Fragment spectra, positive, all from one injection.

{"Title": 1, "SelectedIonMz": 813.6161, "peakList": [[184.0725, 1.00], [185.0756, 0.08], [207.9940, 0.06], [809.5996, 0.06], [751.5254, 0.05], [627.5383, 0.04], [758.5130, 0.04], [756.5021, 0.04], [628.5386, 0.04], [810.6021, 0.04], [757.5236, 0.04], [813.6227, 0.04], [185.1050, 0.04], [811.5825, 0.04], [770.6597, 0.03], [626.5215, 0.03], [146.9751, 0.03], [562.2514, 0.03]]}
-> Probably PC 38:3, C46H86NO8P, as [M+H]+. The selected precursor is its M+1 isotope peak. Confidence 0.79. RT = 11.2 min

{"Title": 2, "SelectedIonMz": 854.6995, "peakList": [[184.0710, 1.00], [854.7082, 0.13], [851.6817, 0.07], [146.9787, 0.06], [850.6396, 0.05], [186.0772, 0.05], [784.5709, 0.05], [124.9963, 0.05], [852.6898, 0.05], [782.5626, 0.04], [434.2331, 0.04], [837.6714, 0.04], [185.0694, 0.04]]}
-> Tentative composition C50H97NO7P+. Confidence 0.77. RT = 10.3 min

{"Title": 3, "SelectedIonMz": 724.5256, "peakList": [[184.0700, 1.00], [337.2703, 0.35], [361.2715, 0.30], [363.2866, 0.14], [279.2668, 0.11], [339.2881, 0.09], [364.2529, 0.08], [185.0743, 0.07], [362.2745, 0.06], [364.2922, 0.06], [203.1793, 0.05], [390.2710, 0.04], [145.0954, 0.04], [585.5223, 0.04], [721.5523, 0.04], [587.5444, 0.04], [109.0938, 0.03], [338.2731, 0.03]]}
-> The ion is C41H75NO7P+. RT = 8.2 min

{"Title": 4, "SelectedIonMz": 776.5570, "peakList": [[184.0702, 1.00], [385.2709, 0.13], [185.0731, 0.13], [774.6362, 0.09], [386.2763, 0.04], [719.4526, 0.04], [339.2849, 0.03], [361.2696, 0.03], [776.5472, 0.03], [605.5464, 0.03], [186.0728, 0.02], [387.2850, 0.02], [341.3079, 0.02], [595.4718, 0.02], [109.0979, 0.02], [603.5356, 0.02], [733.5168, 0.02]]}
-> Tentative composition C45H79NO7P+. RT = 8.5 min

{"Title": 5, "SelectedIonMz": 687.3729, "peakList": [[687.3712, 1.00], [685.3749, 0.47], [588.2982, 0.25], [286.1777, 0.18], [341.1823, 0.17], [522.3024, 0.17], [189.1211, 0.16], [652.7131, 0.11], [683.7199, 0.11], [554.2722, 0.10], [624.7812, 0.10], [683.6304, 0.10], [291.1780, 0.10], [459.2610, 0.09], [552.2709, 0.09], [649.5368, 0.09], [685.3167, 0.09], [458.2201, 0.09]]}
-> Tentative composition C30H52N7O11+. The selected precursor is its M+1 isotope peak. Confidence 0.57. RT = 3.6 min

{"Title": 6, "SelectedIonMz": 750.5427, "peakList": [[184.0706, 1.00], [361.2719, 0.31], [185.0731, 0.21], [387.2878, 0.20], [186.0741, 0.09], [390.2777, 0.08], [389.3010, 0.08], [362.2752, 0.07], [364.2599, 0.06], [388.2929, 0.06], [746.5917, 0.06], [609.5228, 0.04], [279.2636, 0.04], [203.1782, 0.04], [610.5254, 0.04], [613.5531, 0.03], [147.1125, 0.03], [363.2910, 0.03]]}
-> The ion is C43H77NO7P+. RT = 9.3 min

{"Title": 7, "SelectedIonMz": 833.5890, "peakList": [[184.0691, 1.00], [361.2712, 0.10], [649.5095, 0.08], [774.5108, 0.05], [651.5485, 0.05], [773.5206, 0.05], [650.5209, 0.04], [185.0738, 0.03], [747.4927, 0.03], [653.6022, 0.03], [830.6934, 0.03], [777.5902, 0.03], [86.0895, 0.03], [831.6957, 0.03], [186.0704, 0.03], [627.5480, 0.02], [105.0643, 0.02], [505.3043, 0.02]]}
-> Tentative composition C48H83NO8P+. The selected precursor is its M+1 isotope peak. RT = 8.7 min

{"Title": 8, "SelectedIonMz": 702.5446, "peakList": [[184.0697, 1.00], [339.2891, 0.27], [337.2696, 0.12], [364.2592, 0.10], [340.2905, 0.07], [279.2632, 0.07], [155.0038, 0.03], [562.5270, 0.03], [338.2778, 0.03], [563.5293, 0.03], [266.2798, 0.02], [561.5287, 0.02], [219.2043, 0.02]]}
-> The ion is C39H77NO7P+. This scan alone may not settle the call. RT = 7.4 min

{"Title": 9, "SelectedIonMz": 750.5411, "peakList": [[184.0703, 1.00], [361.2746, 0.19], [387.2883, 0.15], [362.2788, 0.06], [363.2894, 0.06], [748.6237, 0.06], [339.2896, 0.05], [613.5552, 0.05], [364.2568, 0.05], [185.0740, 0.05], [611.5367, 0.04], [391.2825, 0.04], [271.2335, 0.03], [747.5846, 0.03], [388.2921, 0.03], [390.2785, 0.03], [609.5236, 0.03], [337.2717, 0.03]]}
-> The ion is C43H77NO7P+. RT = 8.7 min

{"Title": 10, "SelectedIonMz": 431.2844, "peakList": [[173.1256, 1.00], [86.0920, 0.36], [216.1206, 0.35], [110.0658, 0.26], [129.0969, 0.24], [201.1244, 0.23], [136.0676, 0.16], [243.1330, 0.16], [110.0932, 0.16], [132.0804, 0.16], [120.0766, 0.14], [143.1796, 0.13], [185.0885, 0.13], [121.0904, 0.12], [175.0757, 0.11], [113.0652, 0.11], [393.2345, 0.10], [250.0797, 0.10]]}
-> Low-mass fragments fit 143.1796 C10H23+, 132.0804 C9H10N+. RT = 3.5 min

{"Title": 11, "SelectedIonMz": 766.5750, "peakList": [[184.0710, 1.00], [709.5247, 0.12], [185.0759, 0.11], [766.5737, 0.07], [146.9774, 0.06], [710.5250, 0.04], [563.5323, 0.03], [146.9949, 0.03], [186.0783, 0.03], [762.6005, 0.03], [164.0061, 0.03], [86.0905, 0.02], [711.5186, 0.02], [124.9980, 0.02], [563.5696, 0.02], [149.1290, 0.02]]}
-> Tentative composition C44H81NO7P+. Likely class: Glycerophospholipids. Confidence 0.87. RT = 10.9 min

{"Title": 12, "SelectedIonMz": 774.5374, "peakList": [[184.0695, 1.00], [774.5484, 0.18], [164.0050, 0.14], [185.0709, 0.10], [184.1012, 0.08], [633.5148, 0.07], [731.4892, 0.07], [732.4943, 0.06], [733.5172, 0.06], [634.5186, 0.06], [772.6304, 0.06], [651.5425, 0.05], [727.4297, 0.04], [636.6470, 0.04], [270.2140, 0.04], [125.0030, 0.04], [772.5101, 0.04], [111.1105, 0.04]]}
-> Tentative composition C45H77NO7P+. RT = 12.8 min

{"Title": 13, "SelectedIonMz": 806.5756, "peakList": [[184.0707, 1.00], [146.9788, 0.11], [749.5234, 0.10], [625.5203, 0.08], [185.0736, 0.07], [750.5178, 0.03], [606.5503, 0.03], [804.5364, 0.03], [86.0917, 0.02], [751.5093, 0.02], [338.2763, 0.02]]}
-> The ion is C46H81NO8P+. RT = 9.5 min

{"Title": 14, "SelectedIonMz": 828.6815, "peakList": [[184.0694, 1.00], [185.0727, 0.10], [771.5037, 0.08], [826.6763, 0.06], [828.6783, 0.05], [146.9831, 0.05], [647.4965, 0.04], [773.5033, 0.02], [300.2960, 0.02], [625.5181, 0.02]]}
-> The ion is C48H95NO7P+. RT = 9.8 min

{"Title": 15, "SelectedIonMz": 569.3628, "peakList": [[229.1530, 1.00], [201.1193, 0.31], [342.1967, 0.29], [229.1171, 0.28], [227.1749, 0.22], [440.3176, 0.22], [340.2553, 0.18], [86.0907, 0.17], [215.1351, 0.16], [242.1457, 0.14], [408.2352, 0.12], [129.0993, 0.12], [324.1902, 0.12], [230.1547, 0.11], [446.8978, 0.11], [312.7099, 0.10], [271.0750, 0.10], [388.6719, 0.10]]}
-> Tentative composition C27H49N6O7+. This scan alone may not settle the call. Confidence 0.76. RT = 4.3 min.
Peak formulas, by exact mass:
- 408.2352 = C22H34NO6+ loss of C5H15N5O
- 342.1967 = C11H28N5O7+
- 340.2553 = C13H34N5O5+
- 324.1902 = C16H26N3O4+
- 271.0750 = C19H11O2+
- 242.1457 = C6H20N5O5+
- 229.1530 = C11H21N2O3+
- 227.1749 = C12H23N2O2+

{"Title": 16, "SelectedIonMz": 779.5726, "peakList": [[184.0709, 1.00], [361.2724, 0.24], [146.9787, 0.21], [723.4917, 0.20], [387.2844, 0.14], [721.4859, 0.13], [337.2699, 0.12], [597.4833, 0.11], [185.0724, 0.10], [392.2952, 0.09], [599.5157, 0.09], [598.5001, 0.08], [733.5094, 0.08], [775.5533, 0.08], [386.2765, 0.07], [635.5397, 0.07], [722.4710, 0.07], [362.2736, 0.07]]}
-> Tentative composition C45H81NO7P+. The selected precursor is its M+1 isotope peak. Confidence 0.71. RT = 13.1 min

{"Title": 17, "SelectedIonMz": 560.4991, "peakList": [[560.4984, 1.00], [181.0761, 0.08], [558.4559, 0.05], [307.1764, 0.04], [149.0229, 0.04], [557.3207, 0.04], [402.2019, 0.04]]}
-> The ion is C34H67NNaO3+. This ion alone may not settle the call. RT = 12.5 min

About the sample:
Source: Homo sapiens
Instrument: maXis
Material: sputum
Extract: ethyl acetate and methanol
Clinical group: cystic fibrosis
Method: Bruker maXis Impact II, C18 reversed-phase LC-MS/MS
Dataset: Longitudinal CF Sputum Samples
Keywords: Cystic Fibrosis
